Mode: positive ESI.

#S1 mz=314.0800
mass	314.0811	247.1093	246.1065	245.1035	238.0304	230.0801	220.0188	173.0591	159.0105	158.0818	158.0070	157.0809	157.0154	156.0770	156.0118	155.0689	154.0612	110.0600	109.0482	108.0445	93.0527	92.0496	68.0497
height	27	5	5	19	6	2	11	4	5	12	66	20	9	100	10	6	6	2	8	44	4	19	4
By mass alone: 158.0818 C7H12NO3+, 156.0770 C6H10N3O2+, 154.0612 C6H8N3O2+, 108.0445 C6H6NO+, 92.0496 C6H6N+. Elutes at 215 s.

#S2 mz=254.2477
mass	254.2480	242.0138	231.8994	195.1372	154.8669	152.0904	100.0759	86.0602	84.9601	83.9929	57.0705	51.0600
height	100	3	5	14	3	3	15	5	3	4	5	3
Ion formula C16H32NO+; adduct and structure open. This scan alone may not settle the call. Elutes at 304 s.

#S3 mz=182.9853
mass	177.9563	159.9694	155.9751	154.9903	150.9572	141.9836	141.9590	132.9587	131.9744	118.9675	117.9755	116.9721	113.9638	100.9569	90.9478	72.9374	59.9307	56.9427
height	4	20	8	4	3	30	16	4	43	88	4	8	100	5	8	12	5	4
Reads as inorganic or metal-containing ion. Elutes at 332 s.

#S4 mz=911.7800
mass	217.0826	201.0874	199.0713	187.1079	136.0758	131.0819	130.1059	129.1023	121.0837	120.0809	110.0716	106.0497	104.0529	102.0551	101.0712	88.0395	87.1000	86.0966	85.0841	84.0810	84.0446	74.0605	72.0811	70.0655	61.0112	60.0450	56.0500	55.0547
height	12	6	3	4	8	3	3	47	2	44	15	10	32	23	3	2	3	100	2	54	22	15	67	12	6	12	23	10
By mass alone: 136.0758 C8H10NO+, 129.1023 C6H13N2O+, 120.0809 C8H10N+, 110.0716 C5H8N3+, 106.0497 C3H8NO3+, 102.0551 C4H8NO2+, 86.0966 C5H12N+, 84.0810 C5H10N+, 84.0446 C4H6NO+, 74.0605 C3H8NO+, 72.0811 C4H10N+, 70.0655 C4H8N+, 60.0450 C2H6NO+, 56.0500 C3H6N+, 55.0547 C4H7+. Elutes at 262 s.

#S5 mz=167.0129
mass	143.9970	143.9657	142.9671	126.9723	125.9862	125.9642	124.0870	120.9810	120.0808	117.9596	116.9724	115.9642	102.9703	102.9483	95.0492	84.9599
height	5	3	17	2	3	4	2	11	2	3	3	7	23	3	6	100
Reads as inorganic or metal-containing ion. Elutes at 327 s.

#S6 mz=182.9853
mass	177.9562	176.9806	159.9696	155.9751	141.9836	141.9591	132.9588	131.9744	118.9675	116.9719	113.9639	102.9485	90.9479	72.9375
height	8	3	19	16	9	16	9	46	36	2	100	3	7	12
Reads as inorganic or metal-containing ion. Elutes at 263 s.

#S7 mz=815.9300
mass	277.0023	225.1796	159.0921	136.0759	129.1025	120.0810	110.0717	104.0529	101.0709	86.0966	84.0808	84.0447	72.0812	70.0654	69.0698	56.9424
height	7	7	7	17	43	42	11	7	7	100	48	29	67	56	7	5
By mass alone: 159.0921 C10H11N2+, 136.0759 C8H10NO+, 129.1025 C6H13N2O+, 120.0810 C8H10N+, 110.0717 C5H8N3+, 101.0709 C4H9N2O+, 86.0966 C5H12N+, 84.0808 C5H10N+, 84.0447 C4H6NO+, 72.0812 C4H10N+, 70.0654 C4H8N+, 69.0698 C5H9+. Elutes at 327 s.

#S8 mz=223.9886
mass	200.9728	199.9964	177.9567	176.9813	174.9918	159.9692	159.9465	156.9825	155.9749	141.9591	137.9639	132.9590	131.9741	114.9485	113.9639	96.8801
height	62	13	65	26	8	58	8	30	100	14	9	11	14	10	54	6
Reads as inorganic or metal-containing ion. Elutes at 315 s.

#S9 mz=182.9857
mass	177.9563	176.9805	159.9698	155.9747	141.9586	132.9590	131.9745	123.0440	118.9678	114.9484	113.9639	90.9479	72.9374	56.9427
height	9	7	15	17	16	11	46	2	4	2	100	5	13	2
Reads as inorganic or metal-containing ion. Elutes at 188 s.

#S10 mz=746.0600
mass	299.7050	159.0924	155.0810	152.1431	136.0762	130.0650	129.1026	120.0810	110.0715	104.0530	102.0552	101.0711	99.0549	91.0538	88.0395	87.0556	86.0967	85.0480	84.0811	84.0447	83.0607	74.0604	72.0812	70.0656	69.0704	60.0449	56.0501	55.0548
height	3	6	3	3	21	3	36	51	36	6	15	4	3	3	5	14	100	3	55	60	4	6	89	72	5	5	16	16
By mass alone: 159.0924 C10H11N2+, 136.0762 C8H10NO+, 129.1026 C6H13N2O+, 120.0810 C8H10N+, 110.0715 C5H8N3+, 102.0552 C4H8NO2+, 88.0395 C3H6NO2+, 87.0556 C3H7N2O+, 86.0967 C5H12N+, 84.0811 C5H10N+, 84.0447 C4H6NO+, 74.0604 C3H8NO+, 72.0812 C4H10N+, 70.0656 C4H8N+, 56.0501 C3H6N+, 55.0548 C4H7+. Elutes at 280 s.

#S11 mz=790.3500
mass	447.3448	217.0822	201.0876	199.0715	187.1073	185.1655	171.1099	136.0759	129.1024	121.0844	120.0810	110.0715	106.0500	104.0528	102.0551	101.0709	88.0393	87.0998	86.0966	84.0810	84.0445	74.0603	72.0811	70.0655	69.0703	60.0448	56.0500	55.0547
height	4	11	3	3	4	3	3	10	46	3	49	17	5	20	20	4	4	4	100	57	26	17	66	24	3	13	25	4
By mass alone: 136.0759 C8H10NO+, 129.1024 C6H13N2O+, 120.0810 C8H10N+, 110.0715 C5H8N3+, 102.0551 C4H8NO2+, 86.0966 C5H12N+, 84.0810 C5H10N+, 84.0445 C4H6NO+, 74.0603 C3H8NO+, 72.0811 C4H10N+, 70.0655 C4H8N+, 60.0448 C2H6NO+, 56.0500 C3H6N+. Elutes at 264 s.

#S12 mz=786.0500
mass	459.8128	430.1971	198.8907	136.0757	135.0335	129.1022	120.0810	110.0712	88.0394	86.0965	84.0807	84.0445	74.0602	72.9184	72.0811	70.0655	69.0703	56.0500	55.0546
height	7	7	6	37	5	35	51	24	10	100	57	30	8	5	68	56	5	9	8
By mass alone: 136.0757 C8H10NO+, 129.1022 C6H13N2O+, 120.0810 C8H10N+, 110.0712 C5H8N3+, 88.0394 C3H6NO2+, 86.0965 C5H12N+, 84.0807 C5H10N+, 84.0445 C4H6NO+, 74.0602 C3H8NO+, 72.0811 C4H10N+, 70.0655 C4H8N+, 56.0500 C3H6N+, 55.0546 C4H7+. Elutes at 327 s.

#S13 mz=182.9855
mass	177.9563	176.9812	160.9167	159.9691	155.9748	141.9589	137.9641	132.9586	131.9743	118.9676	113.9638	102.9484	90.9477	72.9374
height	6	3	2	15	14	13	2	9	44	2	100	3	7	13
Reads as inorganic or metal-containing ion. Elutes at 155 s.

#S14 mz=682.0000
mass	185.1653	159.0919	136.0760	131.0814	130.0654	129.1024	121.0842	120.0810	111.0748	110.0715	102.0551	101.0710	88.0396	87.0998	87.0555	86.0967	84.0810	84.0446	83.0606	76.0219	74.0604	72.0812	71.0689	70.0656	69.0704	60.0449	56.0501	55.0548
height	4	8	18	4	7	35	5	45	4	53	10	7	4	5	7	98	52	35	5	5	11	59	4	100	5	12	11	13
By mass alone: 159.0919 C10H11N2+, 136.0760 C8H10NO+, 130.0654 C9H8N+, 129.1024 C6H13N2O+, 120.0810 C8H10N+, 110.0715 C5H8N3+, 102.0551 C4H8NO2+, 101.0710 C4H9N2O+, 87.0555 C3H7N2O+, 86.0967 C5H12N+, 84.0810 C5H10N+, 84.0446 C4H6NO+, 74.0604 C3H8NO+, 72.0812 C4H10N+, 70.0656 C4H8N+, 69.0704 C5H9+, 60.0449 C2H6NO+, 56.0501 C3H6N+, 55.0548 C4H7+. Elutes at 275 s.

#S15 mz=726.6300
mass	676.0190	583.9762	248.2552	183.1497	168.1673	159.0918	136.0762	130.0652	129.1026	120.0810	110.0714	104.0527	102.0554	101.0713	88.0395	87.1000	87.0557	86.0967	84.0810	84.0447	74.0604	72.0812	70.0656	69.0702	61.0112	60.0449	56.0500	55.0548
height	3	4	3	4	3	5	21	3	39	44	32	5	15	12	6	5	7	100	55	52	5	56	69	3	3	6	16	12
By mass alone: 159.0918 C10H11N2+, 136.0762 C8H10NO+, 129.1026 C6H13N2O+, 120.0810 C8H10N+, 110.0714 C5H8N3+, 102.0554 C4H8NO2+, 101.0713 C4H9N2O+, 88.0395 C3H6NO2+, 87.0557 C3H7N2O+, 86.0967 C5H12N+, 84.0810 C5H10N+, 84.0447 C4H6NO+, 74.0604 C3H8NO+, 72.0812 C4H10N+, 70.0656 C4H8N+, 60.0449 C2H6NO+, 56.0500 C3H6N+, 55.0548 C4H7+. Elutes at 275 s.

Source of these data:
Organism or sample type: Mus musculus
Acquired on: Q Exactive
Study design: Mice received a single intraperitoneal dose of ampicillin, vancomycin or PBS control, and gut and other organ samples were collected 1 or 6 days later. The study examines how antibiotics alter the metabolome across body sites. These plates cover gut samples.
Material: esophagus
Extract: methanol-water (1:1)
Method: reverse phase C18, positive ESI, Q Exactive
Title: ABX 3D Mouse Plates 1-16
Repository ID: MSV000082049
